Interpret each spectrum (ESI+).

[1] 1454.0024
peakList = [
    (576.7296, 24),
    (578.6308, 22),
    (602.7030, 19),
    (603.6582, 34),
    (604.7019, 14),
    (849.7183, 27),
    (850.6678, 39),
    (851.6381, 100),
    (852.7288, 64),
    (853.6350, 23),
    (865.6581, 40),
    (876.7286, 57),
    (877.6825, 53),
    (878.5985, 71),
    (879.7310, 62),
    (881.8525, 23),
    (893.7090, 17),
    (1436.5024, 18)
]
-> Best ion formula, uncertain: C81H147O17P2+. Another ion of the same compound would help confirm this. Some main peaks are unassigned, so the spectrum may be mixed. Elutes at 65.8 min.

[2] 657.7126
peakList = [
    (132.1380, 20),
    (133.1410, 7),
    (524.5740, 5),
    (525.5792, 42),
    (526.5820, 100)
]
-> Likely inorganic or metal-containing ion. Confidence 0.80. Elutes at 65.8 min.

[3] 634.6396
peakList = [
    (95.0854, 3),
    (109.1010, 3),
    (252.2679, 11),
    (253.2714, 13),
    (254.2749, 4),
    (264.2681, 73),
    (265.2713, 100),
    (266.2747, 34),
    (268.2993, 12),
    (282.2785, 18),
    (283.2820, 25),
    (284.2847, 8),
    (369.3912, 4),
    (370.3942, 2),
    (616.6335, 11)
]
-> Best ion formula, uncertain: C42H82NO2+. The selected precursor is its M+2 isotope peak. Elutes at 65.2 min.

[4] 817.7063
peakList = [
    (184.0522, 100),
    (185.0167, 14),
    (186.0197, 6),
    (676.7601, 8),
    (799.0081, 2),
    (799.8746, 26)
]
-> Best ion formula, uncertain: C47H96N2O6P+. The selected precursor is its M+2 isotope peak. Confidence 0.55. Elutes at 65.8 min.

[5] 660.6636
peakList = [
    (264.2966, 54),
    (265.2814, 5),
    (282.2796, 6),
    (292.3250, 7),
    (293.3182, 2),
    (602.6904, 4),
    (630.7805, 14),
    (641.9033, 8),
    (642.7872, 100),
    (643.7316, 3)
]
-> Composition C44H86NO2+; not identified further. A better scan would help confirm this. Some main peaks are unassigned, so the spectrum may be mixed. Elutes at 65.0 min.

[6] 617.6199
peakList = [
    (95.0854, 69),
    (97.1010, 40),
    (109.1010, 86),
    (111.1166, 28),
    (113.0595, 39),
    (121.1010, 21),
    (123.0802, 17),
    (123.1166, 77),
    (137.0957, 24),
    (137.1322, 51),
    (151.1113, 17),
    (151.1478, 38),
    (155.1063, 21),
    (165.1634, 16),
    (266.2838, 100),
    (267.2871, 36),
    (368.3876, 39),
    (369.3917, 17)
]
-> By mass alone: 165.1634 C12H21+, 151.1478 C11H19+, 137.1322 C10H17+, 123.1166 C9H15+, 121.1010 C9H13+, 111.1166 C8H15+, 109.1010 C8H13+, 97.1010 C7H13+, 95.0854 C7H11+. Formula: undetermined. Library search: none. Elutes at 65.8 min.

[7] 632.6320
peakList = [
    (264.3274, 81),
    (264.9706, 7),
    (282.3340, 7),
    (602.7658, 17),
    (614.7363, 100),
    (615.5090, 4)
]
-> Composition C42H82NO2+; not identified further. A better scan would help confirm this. Some main peaks are unassigned, so the spectrum may be mixed. Elutes at 65.2 min.

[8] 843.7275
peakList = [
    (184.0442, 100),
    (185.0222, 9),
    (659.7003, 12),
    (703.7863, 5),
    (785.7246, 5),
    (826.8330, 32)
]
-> Probably SM 44:1;O2, C49H99N2O6P, as [M+H]+. A better scan would help confirm this. Confidence 0.86. Elutes at 65.9 min.
Annotated peaks: m/z 785.7246 C47H98N2O4P+ (loss of C2H2O2)

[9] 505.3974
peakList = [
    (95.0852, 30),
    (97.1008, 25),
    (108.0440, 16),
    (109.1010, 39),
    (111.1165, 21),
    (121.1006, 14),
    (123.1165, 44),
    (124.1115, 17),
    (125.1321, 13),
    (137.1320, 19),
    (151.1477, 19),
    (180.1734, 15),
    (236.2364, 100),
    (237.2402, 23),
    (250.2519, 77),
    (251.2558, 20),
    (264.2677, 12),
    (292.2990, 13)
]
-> Best ion formula, uncertain: C30H53N2O4+. A better scan would help confirm this. Confidence 0.64. Elutes at 65.8 min.
Annotated peaks: m/z 95.0852 C7H11+; m/z 97.1008 C7H13+; m/z 108.0440 C6H6NO+; m/z 109.1010 C8H13+; m/z 111.1165 C8H15+; m/z 121.1006 C9H13+; m/z 123.1165 C9H15+; m/z 124.1115 C8H14N+; m/z 125.1321 C9H17+; m/z 137.1320 C10H17+; m/z 151.1477 C11H19+; m/z 180.1734 C12H22N+; m/z 236.2364 C16H30N+; m/z 250.2519 C17H32N+; m/z 264.2677 C18H34N+; m/z 292.2990 C20H38N+

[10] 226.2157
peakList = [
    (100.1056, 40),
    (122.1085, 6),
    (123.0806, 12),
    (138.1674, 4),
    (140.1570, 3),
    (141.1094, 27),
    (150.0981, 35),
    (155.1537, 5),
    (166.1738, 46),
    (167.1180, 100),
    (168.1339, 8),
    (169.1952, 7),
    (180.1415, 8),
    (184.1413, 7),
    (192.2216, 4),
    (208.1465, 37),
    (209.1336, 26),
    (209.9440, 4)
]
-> Best ion formula, uncertain: C14H28NO+. A better scan would help confirm this. Some main peaks are unassigned, so the spectrum may be mixed. Elutes at 65.1 min.

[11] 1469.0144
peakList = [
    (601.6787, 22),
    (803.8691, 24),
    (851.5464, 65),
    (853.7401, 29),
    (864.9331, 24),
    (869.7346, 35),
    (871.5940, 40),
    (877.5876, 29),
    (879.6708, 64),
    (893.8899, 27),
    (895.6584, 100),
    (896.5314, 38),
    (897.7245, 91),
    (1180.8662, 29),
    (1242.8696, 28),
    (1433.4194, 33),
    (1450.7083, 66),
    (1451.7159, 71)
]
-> Best ion formula, uncertain: C81H148NO17P2+. Some main peaks are unassigned, so the spectrum may be mixed. Elutes at 65.1 min.

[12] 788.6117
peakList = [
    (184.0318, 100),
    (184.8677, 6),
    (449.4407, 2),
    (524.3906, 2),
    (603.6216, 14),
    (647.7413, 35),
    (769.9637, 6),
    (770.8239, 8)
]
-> Best ion formula, uncertain: C44H87NO8P+. Confidence 0.78. Elutes at 65.4 min.

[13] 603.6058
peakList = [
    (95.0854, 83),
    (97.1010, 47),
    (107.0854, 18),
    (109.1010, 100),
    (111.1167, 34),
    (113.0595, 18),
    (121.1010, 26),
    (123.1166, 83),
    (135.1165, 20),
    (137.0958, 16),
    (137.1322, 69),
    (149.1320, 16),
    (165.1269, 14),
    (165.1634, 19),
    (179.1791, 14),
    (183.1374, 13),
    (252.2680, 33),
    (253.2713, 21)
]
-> Candidate ion formulas, none certain: C41H79O2+ (score 0.60, explains 90%). Under C41H79O2+: assigned ions: 183.1374 C11H19O2+, 179.1791 C13H23+, 165.1634 C12H21+, 165.1269 C11H17O+, 149.1320 C11H17+, 137.1322 C10H17+, 137.0958 C9H13O+, 135.1165 C10H15+, 123.1166 C9H15+, 121.1010 C9H13+, 113.0595 C6H9O2+, 111.1167 C8H15+, 109.1010 C8H13+, 107.0854 C8H11+, 97.1010 C7H13+, 95.0854 C7H11+. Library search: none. Elutes at 65.1 min.

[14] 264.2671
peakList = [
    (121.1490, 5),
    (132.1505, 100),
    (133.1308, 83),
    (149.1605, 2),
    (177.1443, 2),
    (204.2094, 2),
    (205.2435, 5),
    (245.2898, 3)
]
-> Best ion formula, uncertain: C18H34N+. May be an in-source fragment. Some main peaks are unassigned, so the spectrum may be mixed. Elutes at 65.4 min.

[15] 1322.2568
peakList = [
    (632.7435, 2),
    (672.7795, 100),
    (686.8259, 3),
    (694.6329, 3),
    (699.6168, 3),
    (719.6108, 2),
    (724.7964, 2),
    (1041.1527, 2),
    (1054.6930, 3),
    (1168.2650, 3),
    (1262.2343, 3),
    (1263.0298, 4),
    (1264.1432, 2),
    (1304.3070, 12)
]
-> Best ion formula, uncertain: C84H166N2NaO6+. Another ion of the same compound would help confirm this. Some main peaks are unassigned, so the spectrum may be mixed. Elutes at 65.3 min.

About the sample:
Sample origin: Homo sapiens
Instrument: LTQ Orbitrap Velos
Preparation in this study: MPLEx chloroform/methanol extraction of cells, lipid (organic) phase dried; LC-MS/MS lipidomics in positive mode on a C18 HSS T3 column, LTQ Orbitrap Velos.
Material: primary lung fibroblasts
Time: 48 h
Method: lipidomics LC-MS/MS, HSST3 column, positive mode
Treatment: mock infection (control)
Dataset: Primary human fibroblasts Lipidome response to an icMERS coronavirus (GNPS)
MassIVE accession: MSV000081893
